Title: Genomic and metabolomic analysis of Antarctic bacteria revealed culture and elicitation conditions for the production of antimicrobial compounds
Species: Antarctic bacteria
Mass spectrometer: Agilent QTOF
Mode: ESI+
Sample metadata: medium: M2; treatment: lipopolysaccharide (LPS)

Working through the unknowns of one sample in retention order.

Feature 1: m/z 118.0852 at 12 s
56.051  100 "C3H6N+ loss of C2H6O2"
58.064  87 "C3H8N+ loss of C2H4O2"
59.064  28
Assignment: Composition C5H12NO2+; not identified further. Estimated probability 0.98.

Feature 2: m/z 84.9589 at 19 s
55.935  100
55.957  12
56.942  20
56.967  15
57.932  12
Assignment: Likely inorganic or metal-containing ion. Estimated probability 0.80.

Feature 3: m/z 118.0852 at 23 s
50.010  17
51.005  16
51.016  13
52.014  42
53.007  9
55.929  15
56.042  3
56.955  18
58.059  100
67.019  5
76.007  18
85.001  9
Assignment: Best ion formula, uncertain: C5H12NO2+. Much of the strong signal is not assigned to this ion.

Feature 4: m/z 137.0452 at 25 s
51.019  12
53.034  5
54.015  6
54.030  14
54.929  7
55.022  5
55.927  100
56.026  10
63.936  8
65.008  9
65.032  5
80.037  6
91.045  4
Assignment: Best ion formula, uncertain: C5H5N4O+. Much of the strong signal is not assigned to this ion.

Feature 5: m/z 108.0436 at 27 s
50.013  11
51.009  8
51.022  44 "C4H3+ loss of C2H3NO"
52.017  10 "C3H2N+ loss of C3H4O"
53.001  41 "C3HO+ loss of C3H5N"
53.010  25
53.038  74 "C4H5+ loss of C2HNO"
53.939  11
53.996  28 "C2NO+ loss of C4H6"
54.043  14
55.934  100
56.060  4
61.008  20
66.009  9
66.031  26
67.933  4
75.011  27
80.048  8 "C5H6N+ loss of CO"
Assignment: Ion C6H6NO+, likely [M+H]+ of C6H5NO; structure open. Estimated probability 0.85.

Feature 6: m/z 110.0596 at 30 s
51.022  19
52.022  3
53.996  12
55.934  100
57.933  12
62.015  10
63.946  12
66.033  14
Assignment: Ion C6H8NO+, likely [M+H]+ of C6H7NO; structure open. Much of the strong signal is not assigned to this ion.

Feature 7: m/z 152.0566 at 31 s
51.022  15
53.013  100 "C2HN2+ loss of C3H5N3O"
53.038  16
53.937  11
55.027  28
55.040  11
55.936  13
56.011  5
57.933  5
60.987  5
62.013  18
64.019  8
65.011  23
68.011  20
77.038  10
78.039  10
80.047  16
82.937  13
85.984  6
93.055  5
94.062  4
95.033  3
Assignment: Best ion formula, uncertain: C5H6N5O+. Estimated probability 0.63.

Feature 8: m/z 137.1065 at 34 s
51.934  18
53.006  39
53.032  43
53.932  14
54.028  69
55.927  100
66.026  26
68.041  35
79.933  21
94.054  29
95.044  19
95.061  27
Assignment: Best ion formula, uncertain: C8H13N2+. Much of the strong signal is not assigned to this ion.

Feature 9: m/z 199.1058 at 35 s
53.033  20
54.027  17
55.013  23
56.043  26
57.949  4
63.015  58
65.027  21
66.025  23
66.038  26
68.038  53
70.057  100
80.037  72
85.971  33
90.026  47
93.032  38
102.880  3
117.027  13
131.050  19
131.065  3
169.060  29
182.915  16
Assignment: Best ion formula, uncertain: C9H15N2O3+. This scan alone may not settle the call. Much of the strong signal is not assigned to this ion.

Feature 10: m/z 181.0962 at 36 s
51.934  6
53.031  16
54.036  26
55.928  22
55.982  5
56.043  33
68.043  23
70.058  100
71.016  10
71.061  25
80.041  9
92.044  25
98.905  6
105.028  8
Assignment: Best ion formula, uncertain: C9H13N2O2+. This scan alone may not settle the call. Much of the strong signal is not assigned to this ion.

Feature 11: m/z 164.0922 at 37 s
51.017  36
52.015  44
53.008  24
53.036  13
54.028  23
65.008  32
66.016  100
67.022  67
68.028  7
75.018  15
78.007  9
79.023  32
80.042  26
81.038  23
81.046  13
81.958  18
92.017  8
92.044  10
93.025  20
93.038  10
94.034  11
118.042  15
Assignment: Best ion formula, uncertain: C7H10N5+. Much of the strong signal is not assigned to this ion.

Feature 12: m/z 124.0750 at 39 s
50.012  20
51.022  23 "C4H3+ loss of C3H7NO"
51.940  15
52.029  19
53.038  100 "C4H5+ loss of C3H5NO"
54.031  20
55.040  10
57.932  51
57.985  20
64.031  11
67.039  20
67.933  16
80.049  37 "C5H6N+ loss of C2H4O"
81.936  4
93.055  8
Assignment: Ion C7H10NO+, likely [M+H]+ of C7H9NO; structure open. This scan alone may not settle the call. Estimated probability 0.88.
Structure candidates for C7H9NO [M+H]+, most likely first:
- 0.17 2-(Pyridin-2-yl)ethanol, OCCc1ccccn1
- 0.05 3-ethyl-4-ethynylazetidin-2-one, C#CC1NC(=O)C1CC
- 0.78 not listed

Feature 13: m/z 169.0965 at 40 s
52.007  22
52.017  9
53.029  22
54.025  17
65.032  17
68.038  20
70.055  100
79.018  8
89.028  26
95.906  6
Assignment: Best ion formula, uncertain: C8H13N2O2+. This scan alone may not settle the call. Much of the strong signal is not assigned to this ion.

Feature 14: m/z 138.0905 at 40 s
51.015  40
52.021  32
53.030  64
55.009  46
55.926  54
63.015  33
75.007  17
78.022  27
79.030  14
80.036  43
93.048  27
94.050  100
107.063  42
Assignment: Best ion formula, uncertain: C8H12NO+. This scan alone may not settle the call. Much of the strong signal is not assigned to this ion.

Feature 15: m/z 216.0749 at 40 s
51.022  51 "C4H3+"
53.039  44 "C4H5+"
55.020  24
63.021  13
64.018  100 "C4H2N+"
65.027  17
65.038  24 "C5H5+"
66.038  21
76.017  16
77.034  18
79.029  23 "C4H3N2+"
79.040  13
89.037  32 "C7H5+"
91.029  24 "C5H3N2+"
102.033  19 "C7H4N+"
103.041  27
104.045  28
116.041  22
118.038  53
120.055  15 "C6H6N3+ loss of C5H4O2"
129.042  24
156.052  16
Assignment: Best ion formula, uncertain: C11H10N3O2+. This scan alone may not settle the call. Estimated probability 0.83.
